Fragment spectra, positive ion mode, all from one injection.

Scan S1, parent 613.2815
strong (>30%): 126.0221 [C2H8NO3S+] 337.2520 462.2675 463.2707 480.2782
medium (5-30%): 180.1020 [C10H14NO2+] 209.1326 227.1433 [C16H19O+] 319.2415 498.2888 [C23H48NO6S2+ (C3HNO4 lost)]
Call: [M+NH4]+ of C26H45NO10S2; a weak lead is 3-Sulfocholyltaurine, CC(CCC(=O)NCCS(=O)(=O)O)C1CCC2C3C(O)CC4CC(OS(=O)(=O)O)CCC4(C)C3CC(O)C12C or something close to it. Class: Steroids and steroid derivatives. Confidence 0.52. Elutes at 3.7 min.
Structure candidates for C26H45NO10S2 [M+NH4]+, most likely first: 0.28 3-Sulfocholyltaurine, CC(CCC(=O)NCCS(=O)(=O)O)C1CCC2C3C(O)CC4CC(OS(=O)(=O)O)CCC4(C)C3CC(O)C12C | 0.14 CC(CCC(=O)NCCS(=O)(=O)O)C1CCC2C3C(OS(=O)(=O)O)CC4CC(O)CCC4(C)C3CC(O)C12C | 0.03 CC(CCC(=O)NCCS(=O)(=O)O)C1CCC2C3C(O)CC4CC(O)CCC4(C)C3CC(OS(=O)(=O)O)C12C (in silico) | 0.55 something else

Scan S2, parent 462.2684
strong (>30%): 126.0221 [C2H8NO3S+] 209.1326 [C16H17+] 319.2415 [C24H31+ (C2H9NO4S lost)] 337.2520 [C24H33O+ (C2H7NO3S lost)] 462.2676 [C26H40NO4S+ precursor]
medium (5-30%): 159.1168 [C12H15+] 199.1485 [C15H19+] 208.0638 [C7H14NO4S+] 227.1431 [C16H19O+] 338.2552
Call: Tentative composition C26H40NO4S+. Confidence 0.64. Elutes at 3.6 min.

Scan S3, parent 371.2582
strong (>30%): 147.1167 [C11H15+] 159.1165 [C12H15+] 161.1321 [C12H17+] 355.2623
medium (5-30%): 81.0698 [C6H9+] 95.0853 [C7H11+] 109.1010 [C8H13+] 135.1167 [C10H15+] 145.1010 [C11H13+] 173.1323 [C13H17+ (C11H18O3 lost)]
Call: Composition C24H35O3+; not identified further. Confidence 0.96. Elutes at 4.0 min.
Structure candidates for C24H38O5 [M+H-2H2O]+, most likely first: 0.10 CC(CCC(=O)O)C1CCC2C3C(O)C(=O)C4CC(O)CCC4(C)C3CCC12C | 0.90 something else

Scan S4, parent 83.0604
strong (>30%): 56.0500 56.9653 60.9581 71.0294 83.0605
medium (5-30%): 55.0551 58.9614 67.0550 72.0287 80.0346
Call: Composition C4H7N2+; not identified further. A better scan would help confirm this. Some main peaks are unassigned, so the spectrum may be mixed. Elutes at 3.8 min.

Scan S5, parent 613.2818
strong (>30%): 126.0222 [C2H8NO3S+] 337.2521 462.2675 463.2711 480.2784
medium (5-30%): 209.1327 319.2418 338.2558 481.2816 498.2878
Call: [M+NH4]+ of C26H45NO10S2; a weak lead is 3-Sulfocholyltaurine, CC(CCC(=O)NCCS(=O)(=O)O)C1CCC2C3C(O)CC4CC(OS(=O)(=O)O)CCC4(C)C3CC(O)C12C or something close to it. Class: Steroids and steroid derivatives. Confidence 0.52. Elutes at 4.2 min.
Structure candidates for C26H45NO10S2 [M+NH4]+, most likely first: 0.28 3-Sulfocholyltaurine, CC(CCC(=O)NCCS(=O)(=O)O)C1CCC2C3C(O)CC4CC(OS(=O)(=O)O)CCC4(C)C3CC(O)C12C | 0.14 CC(CCC(=O)NCCS(=O)(=O)O)C1CCC2C3C(OS(=O)(=O)O)CC4CC(O)CCC4(C)C3CC(O)C12C | 0.03 CC(CCC(=O)NCCS(=O)(=O)O)C1CCC2C3C(O)CC4CC(O)CCC4(C)C3CC(OS(=O)(=O)O)C12C (in silico) | 0.55 something else

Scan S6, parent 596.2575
strong (>30%): 126.0220 [C2H8NO3S+] 209.1325 [C16H17+] 319.2414 [C24H31+] 337.2519 [C24H33O+] 462.2672 [C22H40NO9+ (C4H6OS2 lost)] 463.2705
medium (5-30%): 208.0638 [C7H14NO4S+] 227.1430 [C16H19O+] 338.2552 345.1802
Call: [M+H]+ of C26H45NO10S2; a weak lead is 3-Sulfocholyltaurine, CC(CCC(=O)NCCS(=O)(=O)O)C1CCC2C3C(O)CC4CC(OS(=O)(=O)O)CCC4(C)C3CC(O)C12C or something close to it. Confidence 0.52. Elutes at 3.4 min.
Structure candidates for C26H45NO10S2 [M+H]+, most likely first: 0.40 3-Sulfocholyltaurine, CC(CCC(=O)NCCS(=O)(=O)O)C1CCC2C3C(O)CC4CC(OS(=O)(=O)O)CCC4(C)C3CC(O)C12C | 0.13 CC(CCC(=O)NCCS(=O)(=O)O)C1CCC2C3C(OS(=O)(=O)O)CC4CC(O)CCC4(C)C3CC(O)C12C | 0.06 CC(CCC(=O)NCCS(=O)(=O)O)C1CCC2C3C(OS(=O)(=O)O)C(O)C4CC(O)CCC4(C)C3CCC12C | 0.41 something else

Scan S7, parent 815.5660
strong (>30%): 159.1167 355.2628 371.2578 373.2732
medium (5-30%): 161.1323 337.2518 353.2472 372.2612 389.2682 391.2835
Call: By mass alone: 161.1323 C12H17+, 159.1167 C12H15+. No confident formula. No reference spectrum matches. Elutes at 4.1 min.

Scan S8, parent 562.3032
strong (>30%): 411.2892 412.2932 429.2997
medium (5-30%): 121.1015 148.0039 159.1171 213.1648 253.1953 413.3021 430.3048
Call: Composition C27H48NO9S+; not identified further. Elutes at 4.2 min.

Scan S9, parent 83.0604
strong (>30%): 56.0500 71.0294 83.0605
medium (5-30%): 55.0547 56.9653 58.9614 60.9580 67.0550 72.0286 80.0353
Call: Composition C4H7N2+; not identified further. A better scan would help confirm this. Elutes at 3.3 min.

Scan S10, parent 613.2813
strong (>30%): 126.0221 [C2H8NO3S+] 180.1019 [C10H14NO2+] 337.2520 462.2674 463.2706 480.2782
medium (5-30%): 209.1326 227.1432 [C16H19O+] 319.2415 498.2891 [C23H48NO6S2+ (C3HNO4 lost)]
Call: [M+NH4]+ of C26H45NO10S2; a weak lead is 3-Sulfocholyltaurine, CC(CCC(=O)NCCS(=O)(=O)O)C1CCC2C3C(O)CC4CC(OS(=O)(=O)O)CCC4(C)C3CC(O)C12C or something close to it. Class: Steroids and steroid derivatives. Confidence 0.52. Elutes at 3.9 min.
Structure candidates for C26H45NO10S2 [M+NH4]+, most likely first: 0.28 3-Sulfocholyltaurine, CC(CCC(=O)NCCS(=O)(=O)O)C1CCC2C3C(O)CC4CC(OS(=O)(=O)O)CCC4(C)C3CC(O)C12C | 0.14 CC(CCC(=O)NCCS(=O)(=O)O)C1CCC2C3C(OS(=O)(=O)O)CC4CC(O)CCC4(C)C3CC(O)C12C | 0.03 CC(CCC(=O)NCCS(=O)(=O)O)C1CCC2C3C(O)CC4CC(O)CCC4(C)C3CC(OS(=O)(=O)O)C12C (in silico) | 0.55 something else

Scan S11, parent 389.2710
strong (>30%): 149.0234 [C8H5O3+]
medium (5-30%): 71.0858 [C5H11+] 81.0700 [C6H9+] 95.0855 [C7H11+] 107.0856 [C8H11+] 126.0221 167.0339 [C8H7O4+] 167.1067 [C10H15O2+] 353.2472 [C24H33O2+ (2 H2O lost)] 371.2579 [C24H35O3+ (H2O lost)]
Call: Likely formula C24H36O4 ([M+H]+, ion C24H37O4+). Confidence 0.79. Elutes at 3.3 min.
Structure candidates for C24H36O4 [M+H]+, most likely first: 0.06 3,12-Diketocholanic acid, CC(CCC(=O)O)C1CCC2C3CCC4CC(=O)CCC4(C)C3CC(=O)C12C | 0.06 CC(=O)OC1CCC2(C)C(CC=C3C2CCC2(C)C3CCC2C(C)C(=O)O)C1 | 0.88 something else

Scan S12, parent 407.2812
strong (>30%): 81.0700 [C6H9+] 95.0855 [C7H11+] 147.1170 [C11H15+] 159.1169 [C12H15+] 335.2365 [C24H31O+ (H8O4 lost)] 353.2474 [C24H33O2+ (3 H2O lost)] 355.2631 371.2581 [C24H35O3+ (2 H2O lost)]
medium (5-30%): 161.1325 [C12H17+] 354.2508
Call: Composition C24H39O5+; not identified further. Class: Steroids and steroid derivatives. Confidence 1.00. Elutes at 4.2 min.

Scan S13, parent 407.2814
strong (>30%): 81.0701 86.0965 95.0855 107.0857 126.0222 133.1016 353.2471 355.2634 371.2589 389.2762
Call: Neutral losses: 2 H2O to 371.2589. By mass alone: 133.1016 C10H13+, 107.0857 C8H11+, 95.0855 C7H11+, 86.0965 C5H12N+, 81.0701 C6H9+. No confident formula. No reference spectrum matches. Elutes at 3.3 min.

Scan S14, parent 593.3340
strong (>30%): 343.1650 [C19H23N2O4+] 344.1722 [C19H24N2O4+•]
medium (5-30%): 285.1588 [C17H21N2O2+] 345.1757 468.2493 [C26H34N3O5+ (C7H11NO lost)] 469.2552 [C28H37O6+ (C5H8N4 lost)] 593.3328 [C33H45N4O6+ precursor]
weak (<5%): 180.1020 271.1436 470.2602
Call: Likely formula C33H44N4O6 ([M+H]+, ion C33H45N4O6+). Class: Tetrapyrroles and derivatives. Confidence 0.74. Elutes at 3.9 min.
Structure candidates for C33H44N4O6 [M+H]+, most likely first: 0.16 CCC1=C(C)C(Cc2[nH]c(C=C3N=C(CC4NC(=O)C(C)C4CC)C(C)=C3CCC(=O)O)c(CCC(=O)O)c2C)NC1=O (in silico) | 0.84 something else

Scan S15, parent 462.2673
strong (>30%): 126.0221 [C2H8NO3S+] 209.1326 [C16H17+] 319.2415 [C24H31+ (C2H9NO4S lost)] 337.2520 [C24H33O+ (C2H7NO3S lost)] 462.2672 [C26H40NO4S+ precursor]
medium (5-30%): 199.1483 [C15H19+] 208.0639 [C7H14NO4S+] 213.1638 [C16H21+] 227.1432 [C16H19O+] 338.2552
Call: Tentative composition C26H40NO4S+. Confidence 0.64. Elutes at 3.2 min.

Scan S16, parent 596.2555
strong (>30%): 126.0221 [C2H8NO3S+] 209.1326 [C16H17+] 319.2415 [C24H31+] 337.2520 [C24H33O+] 462.2675 463.2707
medium (5-30%): 199.1484 [C15H19+] 208.0639 [C7H14NO4S+] 227.1431 [C16H19O+] 338.2553
Call: [M+H]+ of C26H45NO10S2; a weak lead is 3-Sulfocholyltaurine, CC(CCC(=O)NCCS(=O)(=O)O)C1CCC2C3C(O)CC4CC(OS(=O)(=O)O)CCC4(C)C3CC(O)C12C or something close to it. Class: Steroids and steroid derivatives. Confidence 0.52. Elutes at 3.6 min.
Structure candidates for C26H45NO10S2 [M+H]+, most likely first: 0.40 3-Sulfocholyltaurine, CC(CCC(=O)NCCS(=O)(=O)O)C1CCC2C3C(O)CC4CC(OS(=O)(=O)O)CCC4(C)C3CC(O)C12C | 0.13 CC(CCC(=O)NCCS(=O)(=O)O)C1CCC2C3C(OS(=O)(=O)O)CC4CC(O)CCC4(C)C3CC(O)C12C | 0.06 CC(CCC(=O)NCCS(=O)(=O)O)C1CCC2C3C(OS(=O)(=O)O)C(O)C4CC(O)CCC4(C)C3CCC12C | 0.41 something else

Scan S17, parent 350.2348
strong (>30%): 251.1790 [C19H23+ (CH9NO4 lost)] 269.1895 [C19H25O+ (CH7NO3 lost)] 315.1949 [C20H27O3+ (H2O + NH3 lost)]
medium (5-30%): 195.1171 252.1825 257.1895 [C18H25O+ (C2H7NO3 lost)] 258.1928 270.1928 297.1842 [C20H25O2+ (2 H2O + NH3 lost)] 316.1981
Call: [M+NH4]+ of C20H28O4; a weak lead is CC(C)(O)c1ccc2c(c1)C(O)CC1C(C)(C(=O)O)CCCC21C or something close to it. Confidence 0.63. Elutes at 3.9 min.
Structure candidates for C20H28O4 [M+NH4]+, most likely first: 0.27 CC(C)(O)c1ccc2c(c1)C(O)CC1C(C)(C(=O)O)CCCC21C | 0.12 CC(CO)c1ccc2c(c1)C(O)CC1C(C)(C(=O)O)CCCC21C | 0.05 1beta,7beta-Dihydroxydehydroabietic acid, CC(C)c1ccc2c(c1)C(O)CC1C(C)(C(=O)O)CCC(O)C21C | 0.03 CC(C)(O)c1ccc2c(c1)CCC1C(C)(C(=O)O)CCC(O)C21C | 0.03 CC(O)(CO)c1ccc2c(c1)CCC1C(C)(C(=O)O)CCCC21C | 0.50 something else

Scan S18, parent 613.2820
strong (>30%): 126.0221 [C2H8NO3S+] 337.2520 462.2674 [C22H40NO9+ (C4H9NOS2 lost)] 463.2707 480.2782
medium (5-30%): 208.0638 [C7H14NO4S+] 209.1325 227.1431 [C16H19O+] 319.2414 498.2889 [C23H48NO6S2+ (C3HNO4 lost)]
Call: [M+NH4]+ of C26H45NO10S2; a weak lead is 3-Sulfocholyltaurine, CC(CCC(=O)NCCS(=O)(=O)O)C1CCC2C3C(O)CC4CC(OS(=O)(=O)O)CCC4(C)C3CC(O)C12C or something close to it. Class: Steroids and steroid derivatives. Confidence 0.52. Elutes at 3.5 min.
Structure candidates for C26H45NO10S2 [M+NH4]+, most likely first: 0.28 3-Sulfocholyltaurine, CC(CCC(=O)NCCS(=O)(=O)O)C1CCC2C3C(O)CC4CC(OS(=O)(=O)O)CCC4(C)C3CC(O)C12C | 0.14 CC(CCC(=O)NCCS(=O)(=O)O)C1CCC2C3C(OS(=O)(=O)O)CC4CC(O)CCC4(C)C3CC(O)C12C | 0.03 CC(CCC(=O)NCCS(=O)(=O)O)C1CCC2C3C(O)CC4CC(O)CCC4(C)C3CC(OS(=O)(=O)O)C12C (in silico) | 0.55 something else

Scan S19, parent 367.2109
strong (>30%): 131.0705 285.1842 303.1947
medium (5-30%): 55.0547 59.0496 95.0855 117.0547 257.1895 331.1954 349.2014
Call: Neutral losses: H2O to 349.2014, CH2O2 + H2O to 303.1947. By mass alone: 117.0547 C5H9O3+, 95.0855 C7H11+, 59.0496 C3H7O+, 55.0547 C4H7+. No confident formula. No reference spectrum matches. Elutes at 3.1 min.

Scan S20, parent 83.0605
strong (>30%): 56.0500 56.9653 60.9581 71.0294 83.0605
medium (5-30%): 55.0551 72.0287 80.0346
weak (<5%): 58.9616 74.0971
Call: Composition C4H7N2+; not identified further. A better scan would help confirm this. Some main peaks are unassigned, so the spectrum may be mixed. Elutes at 4.2 min.

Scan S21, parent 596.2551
strong (>30%): 126.0221 [C2H8NO3S+] 319.2415 [C24H31+] 337.2520 [C24H33O+] 462.2674 [C22H40NO9+ (C4H6OS2 lost)] 463.2707
medium (5-30%): 199.1484 [C15H19+] 208.0639 [C7H14NO4S+] 209.1325 [C16H17+] 227.1432 [C16H19O+] 338.2554
Call: [M+H]+ of C26H45NO10S2; a weak lead is 3-Sulfocholyltaurine, CC(CCC(=O)NCCS(=O)(=O)O)C1CCC2C3C(O)CC4CC(OS(=O)(=O)O)CCC4(C)C3CC(O)C12C or something close to it. Class: Steroids and steroid derivatives. Confidence 0.52. Elutes at 3.8 min.
Structure candidates for C26H45NO10S2 [M+H]+, most likely first: 0.40 3-Sulfocholyltaurine, CC(CCC(=O)NCCS(=O)(=O)O)C1CCC2C3C(O)CC4CC(OS(=O)(=O)O)CCC4(C)C3CC(O)C12C | 0.13 CC(CCC(=O)NCCS(=O)(=O)O)C1CCC2C3C(OS(=O)(=O)O)CC4CC(O)CCC4(C)C3CC(O)C12C | 0.06 CC(CCC(=O)NCCS(=O)(=O)O)C1CCC2C3C(OS(=O)(=O)O)C(O)C4CC(O)CCC4(C)C3CCC12C | 0.41 something else

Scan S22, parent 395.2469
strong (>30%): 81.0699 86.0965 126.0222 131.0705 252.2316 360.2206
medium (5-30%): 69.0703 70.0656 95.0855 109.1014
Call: By mass alone: 109.1014 C8H13+, 95.0855 C7H11+, 86.0965 C5H12N+, 81.0699 C6H9+, 70.0656 C4H8N+, 69.0703 C5H9+. No confident formula. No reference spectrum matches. Elutes at 3.2 min.

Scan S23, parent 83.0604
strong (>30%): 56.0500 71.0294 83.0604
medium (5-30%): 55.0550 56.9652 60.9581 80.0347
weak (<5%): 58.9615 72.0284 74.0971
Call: Composition C4H7N2+; not identified further. A better scan would help confirm this. Elutes at 4.0 min.

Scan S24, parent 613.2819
strong (>30%): 126.0220 [C2H8NO3S+] 337.2519 462.2673 [C22H40NO9+ (C4H9NOS2 lost)] 463.2707 480.2780
medium (5-30%): 208.0638 [C7H14NO4S+] 209.1325 227.1431 [C16H19O+] 319.2414 498.2886 [C23H48NO6S2+ (C3HNO4 lost)]
Call: [M+NH4]+ of C26H45NO10S2; a weak lead is 3-Sulfocholyltaurine, CC(CCC(=O)NCCS(=O)(=O)O)C1CCC2C3C(O)CC4CC(OS(=O)(=O)O)CCC4(C)C3CC(O)C12C or something close to it. Class: Steroids and steroid derivatives. Confidence 0.52. Elutes at 3.1 min.
Structure candidates for C26H45NO10S2 [M+NH4]+, most likely first: 0.28 3-Sulfocholyltaurine, CC(CCC(=O)NCCS(=O)(=O)O)C1CCC2C3C(O)CC4CC(OS(=O)(=O)O)CCC4(C)C3CC(O)C12C | 0.14 CC(CCC(=O)NCCS(=O)(=O)O)C1CCC2C3C(OS(=O)(=O)O)CC4CC(O)CCC4(C)C3CC(O)C12C | 0.03 CC(CCC(=O)NCCS(=O)(=O)O)C1CCC2C3C(O)CC4CC(O)CCC4(C)C3CC(OS(=O)(=O)O)C12C (in silico) | 0.55 something else

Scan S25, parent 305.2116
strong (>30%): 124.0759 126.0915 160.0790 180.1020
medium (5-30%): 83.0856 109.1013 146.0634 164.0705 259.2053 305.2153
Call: Composition C19H29O3+; not identified further. Some main peaks are unassigned, so the spectrum may be mixed. Elutes at 3.5 min.

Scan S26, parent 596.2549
strong (>30%): 126.0221 [C2H8NO3S+] 319.2416 [C24H31+] 337.2522 [C24H33O+] 462.2676 464.2823 [C22H42NO9+ (C4H4OS2 lost)]
medium (5-30%): 188.0708 [C11H10NO2+] 208.0638 [C7H14NO4S+] 209.1328 [C16H17+] 227.1435 [C16H19O+] 463.2712
Call: [M+H]+ of C26H45NO10S2; a weak lead is 3-Sulfocholyltaurine, CC(CCC(=O)NCCS(=O)(=O)O)C1CCC2C3C(O)CC4CC(OS(=O)(=O)O)CCC4(C)C3CC(O)C12C or something close to it. Class: Steroids and steroid derivatives. Confidence 0.52. Elutes at 4.2 min.
Structure candidates for C26H45NO10S2 [M+H]+, most likely first: 0.18 3-Sulfocholyltaurine, CC(CCC(=O)NCCS(=O)(=O)O)C1CCC2C3C(O)CC4CC(OS(=O)(=O)O)CCC4(C)C3CC(O)C12C | 0.09 CC(CCC(=O)NCCS(=O)(=O)O)C1CCC2C3C(OS(=O)(=O)O)CC4CC(O)CCC4(C)C3CC(O)C12C | 0.05 CC(CCC(=O)NCCS(=O)(=O)O)C1CCC2C3C(OS(=O)(=O)O)C(O)C4CC(O)CCC4(C)C3CCC12C | 0.68 something else

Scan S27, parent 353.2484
strong (>30%): 157.1012 [C12H13+ (C12H20O2 lost)] 164.0706 210.0585 211.1478 [C16H19+ (C8H14O2 lost)] 312.1946 353.2474 [C24H33O2+ precursor]
medium (5-30%): 95.0855 [C7H11+] 126.0221 137.0599 [C8H9O2+] 159.1169 [C12H15+ (C12H18O2 lost)]
Call: Tentative composition C24H33O2+. Confidence 0.79. Elutes at 3.5 min.

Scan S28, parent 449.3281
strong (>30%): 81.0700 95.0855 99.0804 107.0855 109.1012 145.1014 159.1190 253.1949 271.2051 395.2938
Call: By mass alone: 145.1014 C11H13+, 109.1012 C8H13+, 107.0855 C8H11+, 95.0855 C7H11+, 81.0700 C6H9+. No confident formula. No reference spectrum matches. Elutes at 3.5 min.

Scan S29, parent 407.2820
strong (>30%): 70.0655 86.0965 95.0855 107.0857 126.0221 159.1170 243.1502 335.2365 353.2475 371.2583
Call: By mass alone: 159.1170 C12H15+, 107.0857 C8H11+, 95.0855 C7H11+, 86.0965 C5H12N+, 70.0655 C4H8N+. No confident formula. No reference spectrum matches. Elutes at 3.1 min.

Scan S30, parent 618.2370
strong (>30%): 148.0040
medium (5-30%): 70.0654 [C4H8N+] 86.0965 [C5H12N+] 395.2557 396.2592 484.2492 502.2601 503.2633 520.2705 [C26H43NNaO6S+ (H2O4S lost)] 521.2731
Call: [M+Na]+ of C26H45NO10S2; a weak lead is 3-Sulfocholyltaurine, CC(CCC(=O)NCCS(=O)(=O)O)C1CCC2C3C(O)CC4CC(OS(=O)(=O)O)CCC4(C)C3CC(O)C12C or something close to it. Class: Steroids and steroid derivatives. Confidence 0.52. Elutes at 3.4 min.
Structure candidates for C26H45NO10S2 [M+Na]+, most likely first: 0.14 3-Sulfocholyltaurine, CC(CCC(=O)NCCS(=O)(=O)O)C1CCC2C3C(O)CC4CC(OS(=O)(=O)O)CCC4(C)C3CC(O)C12C | 0.09 CC(CCC(=O)NCCS(=O)(=O)O)C1CCC2C3C(OS(=O)(=O)O)CC4CC(O)CCC4(C)C3CC(O)C12C | 0.07 CC(CCC(=O)NCCS(=O)(=O)O)C1CCC2C3C(OS(=O)(=O)O)C(O)C4CC(O)CCC4(C)C3CCC12C | 0.70 something else

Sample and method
Source: Mus musculus
Mass spectrometer: Q-Exactive
Preparation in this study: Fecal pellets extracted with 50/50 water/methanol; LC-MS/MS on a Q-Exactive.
Treatment: room air control
Genotype: LDLR knockout
Extract: 50/50 water/methanol
Dose: 8 weeks
Setting: On counter
Material: feces
Cage: 4
Latitude and longitude as deposited: 32.84 N, 117.26 W
Time: collection 2
Medium: high-fat diet
Title: Mouse Fecal Metabolites
Tags: Mouse, Fecal, Feces
Repository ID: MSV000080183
